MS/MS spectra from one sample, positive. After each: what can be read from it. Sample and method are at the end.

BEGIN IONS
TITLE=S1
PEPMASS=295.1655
56.965 3
81.034 23 C5H5O+
84.081 3
85.029 15 C4H5O2+
86.097 100 C5H12N+
91.054 4
93.070 2
105.034 8 C7H5O+
118.065 10 C8H8N+
119.068 4
123.044 3
136.076 18 C8H10NO+
147.044 4
150.091 4
150.984 12
151.988 8
152.071 3
164.996 3
165.055 6 C9H9O3+
174.055 3
178.044 4
179.995 2
180.060 3
192.010 4
192.033 8
195.071 7
196.055 40
200.050 18
207.071 3
208.006 11
209.009 27
210.006 3
210.044 10
214.065 3
227.020 3
236.023 2
END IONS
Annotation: Likely H-Leu-Tyr-OH, CC(C)CC(N)C(=O)NC(Cc1ccc(O)cc1)C(=O)O or a close isomer (C15H22N2O4, [M+H]+). Class: Carboxylic acids and derivatives. Energy setting: 40.

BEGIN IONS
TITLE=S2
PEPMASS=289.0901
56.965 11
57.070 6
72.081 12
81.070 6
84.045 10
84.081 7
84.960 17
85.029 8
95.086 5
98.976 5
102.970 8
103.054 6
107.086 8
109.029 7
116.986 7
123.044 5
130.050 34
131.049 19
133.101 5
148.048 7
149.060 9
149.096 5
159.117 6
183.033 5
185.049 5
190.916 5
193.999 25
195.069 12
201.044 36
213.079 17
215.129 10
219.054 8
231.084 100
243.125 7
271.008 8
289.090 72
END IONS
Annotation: By mass alone: 159.117 C12H15+, 130.050 C5H8NO3+, 123.044 C7H7O2+, 109.029 C6H5O2+, 107.086 C8H11+, 103.054 C8H7+, 95.086 C7H11+, 85.029 C4H5O2+, 84.081 C5H10N+, 84.045 C4H6NO+, 81.070 C6H9+, 72.081 C4H10N+, 57.070 C4H9+. Energy setting: 40.

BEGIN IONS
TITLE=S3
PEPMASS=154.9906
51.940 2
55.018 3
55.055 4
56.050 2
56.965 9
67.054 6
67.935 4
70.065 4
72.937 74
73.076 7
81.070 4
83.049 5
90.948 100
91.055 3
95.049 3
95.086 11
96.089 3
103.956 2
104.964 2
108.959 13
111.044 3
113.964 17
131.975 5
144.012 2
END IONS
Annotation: Likely iron adduct ion: FeC4H7N2O+. Energy setting: 40.

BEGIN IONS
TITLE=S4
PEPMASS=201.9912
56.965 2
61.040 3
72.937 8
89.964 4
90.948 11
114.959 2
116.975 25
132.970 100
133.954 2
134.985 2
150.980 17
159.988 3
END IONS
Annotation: Reads as inorganic or metal-containing ion. Energy setting: 40.

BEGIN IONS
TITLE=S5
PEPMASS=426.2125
58.065 3 C3H8N+
250.180 2 C15H24NO2+
426.212 100 C21H32NO8+ precursor
END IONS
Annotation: [M+H]+ of C21H31NO8; a weak lead is O-Desmethyltramadol glucuronide, CN(C)CC1CCCCC1(O)c1cccc(OC2OC(C(=O)O)C(O)C(O)C2O)c1 or something close to it. Energy setting: 10.
Possible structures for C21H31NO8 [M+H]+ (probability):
  O-Desmethyltramadol glucuronide, CN(C)CC1CCCCC1(O)c1cccc(OC2OC(C(=O)O)C(O)C(O)C2O)c1 (0.50)
  CN(C)CC1CCCCC1(OC1OC(C(=O)O)C(O)C(O)C1O)c1cccc(O)c1 (0.11)
  none of these (0.39)

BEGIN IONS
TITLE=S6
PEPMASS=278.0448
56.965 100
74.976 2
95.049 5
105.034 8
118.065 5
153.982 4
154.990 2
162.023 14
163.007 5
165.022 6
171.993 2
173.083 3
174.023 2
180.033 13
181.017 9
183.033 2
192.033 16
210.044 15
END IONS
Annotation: Likely calcium adduct ion: CaC6H19O7Cl+. Energy setting: 60.

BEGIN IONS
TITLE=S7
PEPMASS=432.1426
182.037 7 C9H9ClNO+
200.048 100 C9H11ClNO2+
221.081 4
255.990 4
256.110 56 C13H19ClNO2+
376.080 19 C15H19ClNO8+ loss of C4H8
432.142 39 C19H27ClNO8+ precursor
END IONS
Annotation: Ion formula probably C19H27ClNO8+. Energy setting: 20.
Possible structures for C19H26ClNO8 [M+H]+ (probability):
  CC(NC(C)(C)C)C(=O)c1ccc(OC2OC(C(=O)O)C(O)C(O)C2O)c(Cl)c1 (0.11)
  none of these (0.89)

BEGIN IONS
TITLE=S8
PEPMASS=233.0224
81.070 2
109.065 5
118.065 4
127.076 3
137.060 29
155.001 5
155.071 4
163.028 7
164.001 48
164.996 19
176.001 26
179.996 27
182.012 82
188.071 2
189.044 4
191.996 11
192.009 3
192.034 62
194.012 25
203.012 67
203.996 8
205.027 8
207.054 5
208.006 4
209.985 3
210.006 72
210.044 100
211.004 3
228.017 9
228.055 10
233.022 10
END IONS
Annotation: Neutral losses: CH2O to 203.012. By mass alone: 137.060 C8H9O2+, 109.065 C7H9O+. Energy setting: 20.

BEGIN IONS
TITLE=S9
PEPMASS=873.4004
426.213 3
448.195 100 C21H31NNaO8+
END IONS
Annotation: Likely formula C21H31NO8 ([2M+Na]+, ion C42H62N2NaO16+). Class: Organooxygen compounds. This ion alone may not settle the call. Energy setting: 10.

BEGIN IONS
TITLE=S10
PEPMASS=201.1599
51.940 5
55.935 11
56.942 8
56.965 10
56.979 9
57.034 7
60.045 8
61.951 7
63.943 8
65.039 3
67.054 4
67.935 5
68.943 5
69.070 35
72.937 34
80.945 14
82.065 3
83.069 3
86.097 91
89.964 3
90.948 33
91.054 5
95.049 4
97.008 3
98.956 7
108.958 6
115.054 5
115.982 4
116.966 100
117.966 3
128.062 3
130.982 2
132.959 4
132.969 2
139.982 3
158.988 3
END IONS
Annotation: Ion formula probably C10H21N2O2+. Some main peaks are unassigned, so the spectrum may be mixed. Energy setting: 80.

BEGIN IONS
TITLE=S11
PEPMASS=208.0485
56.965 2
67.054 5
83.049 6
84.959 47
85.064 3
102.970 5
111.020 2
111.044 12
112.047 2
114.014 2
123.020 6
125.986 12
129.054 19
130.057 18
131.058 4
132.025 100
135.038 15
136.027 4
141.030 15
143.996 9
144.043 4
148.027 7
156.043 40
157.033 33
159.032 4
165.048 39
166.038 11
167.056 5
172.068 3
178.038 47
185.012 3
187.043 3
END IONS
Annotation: Neutral losses: CH2O to 178.038, C2H2O to 166.038. Energy setting: 25.

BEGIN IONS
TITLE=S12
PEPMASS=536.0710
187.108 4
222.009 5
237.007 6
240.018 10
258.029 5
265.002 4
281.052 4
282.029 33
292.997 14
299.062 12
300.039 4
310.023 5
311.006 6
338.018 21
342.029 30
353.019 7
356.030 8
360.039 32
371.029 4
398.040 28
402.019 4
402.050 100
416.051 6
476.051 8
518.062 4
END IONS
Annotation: Neutral losses: C6H8O6 to 360.039. Tentative formulas, best first: C19H22NO15S+ (100% of fragment height). Energy setting: 20.

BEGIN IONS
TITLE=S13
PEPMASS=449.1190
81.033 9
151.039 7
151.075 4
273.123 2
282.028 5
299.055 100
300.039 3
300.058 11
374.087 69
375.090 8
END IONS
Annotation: Neutral losses: C2H5NO2 to 374.087. Energy setting: 25.

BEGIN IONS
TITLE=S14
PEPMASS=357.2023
55.054 10 C4H7+
69.034 11 C4H5O+
70.065 11 C4H8N+
72.081 10 C4H10N+
79.054 6 C6H7+
81.033 11 C5H5O+
82.065 13 C5H8N+
83.049 7 C5H7O+
84.044 11 C4H6NO+
84.081 13 C5H10N+
85.028 6 C4H5O2+
86.096 18 C5H12N+
93.070 6 C7H9+
95.049 6 C6H7O+
96.045 18 C5H6NO+
97.029 13 C5H5O2+
105.070 10 C8H9+
110.060 10 C6H8NO+
112.039 18 C5H6NO2+
112.076 7 C6H10NO+
123.080 8 C8H11O+
126.091 13 C7H12NO+
132.081 6 C9H10N+
135.092 9 C8H11N2+
138.055 8 C7H8NO2+
142.050 10 C6H8NO3+
150.091 100 C9H12NO+
152.107 8 C9H14NO+
154.086 40 C8H12NO2+
163.087 8 C9H11N2O+
164.107 15 C10H14NO+
168.102 7 C9H14NO2+
180.102 20 C10H14NO2+
181.133 6 C10H17N2O+
182.118 9 C10H16NO2+
198.113 33 C10H16NO3+
END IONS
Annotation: Likely formula C17H28N2O6 ([M+H]+, ion C17H29N2O6+). Energy setting: 50.

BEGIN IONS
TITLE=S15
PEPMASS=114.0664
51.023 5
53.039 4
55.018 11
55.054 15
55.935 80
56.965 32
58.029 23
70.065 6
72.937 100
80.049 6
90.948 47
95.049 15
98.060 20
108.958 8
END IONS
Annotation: Ion formula probably C4H8N3O+. This spectrum alone may not be enough to confirm it. Some main peaks are unassigned, so the spectrum may be mixed. Energy setting: 80.

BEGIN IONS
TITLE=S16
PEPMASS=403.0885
105.034 10 C7H5O+
134.060 4 C8H8NO+
162.055 31
224.030 18
242.041 3
253.057 4 C15H7F2N2+
260.004 12
319.056 15 C15H10ClF2N4+ loss of C3H4N2O
322.032 2
344.071 7 C16H12ClFN5O+ loss of C2H2FN
345.035 5 C16H8ClF2N4O+ loss of C2H6N2
346.067 21 C16H11ClF2N5+ loss of C2H3NO
359.051 4
363.046 12
377.062 5
383.082 100 C18H13ClFN6O+ loss of HF
385.078 5 C18H12ClF2N6+ loss of H2O
403.091 13 C18H14ClF2N6O+ precursor
END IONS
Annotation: Ion formula probably C18H14ClF2N6O+. Energy setting: 15.

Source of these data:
Source given for the study: Homo sapiens
Data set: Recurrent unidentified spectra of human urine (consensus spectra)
